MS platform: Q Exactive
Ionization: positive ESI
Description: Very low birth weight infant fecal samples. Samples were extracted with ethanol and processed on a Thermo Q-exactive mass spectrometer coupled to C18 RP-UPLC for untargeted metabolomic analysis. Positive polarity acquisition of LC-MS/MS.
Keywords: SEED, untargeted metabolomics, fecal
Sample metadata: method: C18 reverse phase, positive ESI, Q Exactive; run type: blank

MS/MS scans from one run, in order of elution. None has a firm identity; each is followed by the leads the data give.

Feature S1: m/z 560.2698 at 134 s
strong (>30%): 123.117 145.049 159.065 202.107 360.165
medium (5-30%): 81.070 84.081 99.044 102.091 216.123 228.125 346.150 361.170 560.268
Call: Ranked ion formulas (unconfirmed): C26H42NO12+ (91% of fragment height). Small ions: 84.081 C5H10N+.

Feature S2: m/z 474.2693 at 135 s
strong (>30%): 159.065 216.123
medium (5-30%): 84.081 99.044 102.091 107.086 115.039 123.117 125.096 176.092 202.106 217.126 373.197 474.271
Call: Ion C23H40NO9+, likely [M+H]+ of C23H39NO9; structure open. A better scan would help confirm this.
Peaks: 474.271 = C23H40NO9+ (precursor); 216.123 = C10H18NO4+; 202.106 = C9H16NO4+; 176.092 = C7H14NO4+; 159.065 = C7H11O4+; 125.096 = C8H13O+; 123.117 = C9H15+; 115.039 = C5H7O3+; 107.086 = C8H11+; 102.091 = C5H12NO+; 99.044 = C5H7O2+; 84.081 = C5H10N+
Possible structures for C23H39NO9 [M+H]+ (probability): COC(=O)CCC(=O)OCCOCCN1C(C)(C)CC(OC(=O)CCC(=O)OC)CC1(C)C (in silico) (18%); not listed (82%)

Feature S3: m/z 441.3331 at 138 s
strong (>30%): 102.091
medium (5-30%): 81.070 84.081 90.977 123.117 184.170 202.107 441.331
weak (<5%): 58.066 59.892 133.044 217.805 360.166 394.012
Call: Ion C24H45N2O5+, likely [M+H]+ of C24H44N2O5; structure open.
Peaks: 441.331 = C24H45N2O5+ (precursor); 202.107 = C9H16NO4+; 184.170 = C11H22NO+; 123.117 = C9H15+; 102.091 = C5H12NO+; 84.081 = C5H10N+; 81.070 = C6H9+
Possible structures for C24H44N2O5 [M+H]+ (probability): CC1(C)CC(OC(=O)CCC(=O)OC2CC(C)(C)N(CCO)C(C)(C)C2)CC(C)(C)N1 (in silico) (16%); not listed (84%)

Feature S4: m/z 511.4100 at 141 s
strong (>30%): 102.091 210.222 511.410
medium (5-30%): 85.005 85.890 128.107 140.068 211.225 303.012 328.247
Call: Ranked ion formulas (unconfirmed): C29H55N2O5+ (70% of fragment height).

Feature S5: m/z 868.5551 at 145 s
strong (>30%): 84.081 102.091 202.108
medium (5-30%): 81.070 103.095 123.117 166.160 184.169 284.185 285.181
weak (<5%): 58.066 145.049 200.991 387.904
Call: Small ions: 166.160 C11H20N+, 84.081 C5H10N+.

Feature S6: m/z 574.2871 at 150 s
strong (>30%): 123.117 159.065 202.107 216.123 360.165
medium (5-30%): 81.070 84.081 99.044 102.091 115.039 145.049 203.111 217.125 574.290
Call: Ion C28H40N5O8+, likely [2M+NH4]+ of C14H18N2O4; structure open. Another ion of the same compound would help confirm this.
Peaks: 574.290 = C28H40N5O8+ (precursor); 123.117 = C9H15+; 115.039 = C5H7O3+; 102.091 = C5H12NO+; 99.044 = C5H7O2+; 84.081 = C5H10N+; 81.070 = C6H9+

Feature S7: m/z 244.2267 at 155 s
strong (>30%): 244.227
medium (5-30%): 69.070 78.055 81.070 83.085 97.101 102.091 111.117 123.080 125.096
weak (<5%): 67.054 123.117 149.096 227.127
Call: Best ion formula, uncertain: C14H30NO2+.
Peaks: 244.227 = C14H30NO2+ (precursor); 125.096 = C8H13O+; 123.117 = C9H15+; 123.080 = C8H11O+; 111.117 = C8H15+; 102.091 = C5H12NO+; 97.101 = C7H13+; 83.085 = C6H11+; 81.070 = C6H9+; 78.055 = C2H8NO2+; 69.070 = C5H9+; 67.054 = C5H7+

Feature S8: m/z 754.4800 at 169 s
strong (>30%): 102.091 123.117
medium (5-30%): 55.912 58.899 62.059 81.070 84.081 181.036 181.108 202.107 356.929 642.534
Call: Small ions: 84.081 C5H10N+, 62.059 C2H8NO+.

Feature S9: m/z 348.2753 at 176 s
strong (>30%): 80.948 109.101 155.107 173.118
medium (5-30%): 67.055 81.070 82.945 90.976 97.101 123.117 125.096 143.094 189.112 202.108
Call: Ion C18H38NO5+, likely [M+NH4]+ of C18H34O5; structure open. Likely class: Fatty Acyls.
Peaks: 189.112 = C9H17O4+; 173.118 = C9H17O3+; 155.107 = C9H15O2+; 125.096 = C8H13O+; 123.117 = C9H15+; 109.101 = C8H13+; 97.101 = C7H13+; 81.070 = C6H9+; 67.055 = C5H7+

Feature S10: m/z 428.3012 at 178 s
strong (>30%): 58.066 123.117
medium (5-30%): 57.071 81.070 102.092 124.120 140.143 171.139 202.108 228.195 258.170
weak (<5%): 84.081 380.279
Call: Ranked ion formulas (unconfirmed): C23H42NO6+ (90% of fragment height). Small ions: 140.143 C9H18N+, 58.066 C3H8N+, 57.071 C4H9+.

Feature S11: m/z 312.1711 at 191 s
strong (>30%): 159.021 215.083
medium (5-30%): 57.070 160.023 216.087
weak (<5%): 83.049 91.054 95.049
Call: Ranked ion formulas (unconfirmed): C18H22N3O2+ (87% of fragment height). Small ions: 57.070 C4H9+.

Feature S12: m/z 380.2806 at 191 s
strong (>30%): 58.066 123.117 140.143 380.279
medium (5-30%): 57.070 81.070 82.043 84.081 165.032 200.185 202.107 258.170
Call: Ranked ion formulas (unconfirmed): C22H38NO4+ (95% of fragment height). Top candidate: [M+H]+ of C22H37NO4. Assuming C22H38NO4+: fragments: 258.170 C13H24NO4+, 202.107 C9H16NO4+, 140.143 C9H18N+, 123.117 C9H15+, 84.081 C5H10N+, 81.070 C6H9+, 58.066 C3H8N+, 57.070 C4H9+.

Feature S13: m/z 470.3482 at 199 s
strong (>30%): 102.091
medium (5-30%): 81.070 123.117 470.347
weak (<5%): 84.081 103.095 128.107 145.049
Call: Best ion formula, uncertain: C26H48NO6+. Another ion of the same compound would help confirm this.
Peaks: 470.347 = C26H48NO6+ (precursor); 128.107 = C7H14NO+; 123.117 = C9H15+; 102.091 = C5H12NO+; 81.070 = C6H9+

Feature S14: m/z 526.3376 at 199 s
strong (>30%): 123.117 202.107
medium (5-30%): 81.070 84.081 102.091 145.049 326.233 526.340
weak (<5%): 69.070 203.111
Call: Ranked ion formulas (unconfirmed): C28H48NO8+ (95% of fragment height). Small ions: 84.081 C5H10N+.

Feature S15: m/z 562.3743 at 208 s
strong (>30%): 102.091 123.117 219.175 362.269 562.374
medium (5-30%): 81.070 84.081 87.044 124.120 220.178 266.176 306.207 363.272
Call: Best ion formula, uncertain: C32H52NO7+.
Peaks: 562.374 = C32H52NO7+ (precursor); 362.269 = C22H36NO3+; 306.207 = C18H28NO3+; 266.176 = C15H24NO3+; 219.175 = C15H23O+; 123.117 = C9H15+; 102.091 = C5H12NO+; 87.044 = C4H7O2+; 84.081 = C5H10N+; 81.070 = C6H9+
Possible structures for C32H51NO7 [M+H]+ (probability): CC(C)(C)c1cc(CCC(=O)OCCN2C(C)(C)CC(OC(=O)CCC(=O)O)CC2(C)C)cc(C(C)(C)C)c1O (in silico) (19%); not listed (81%)
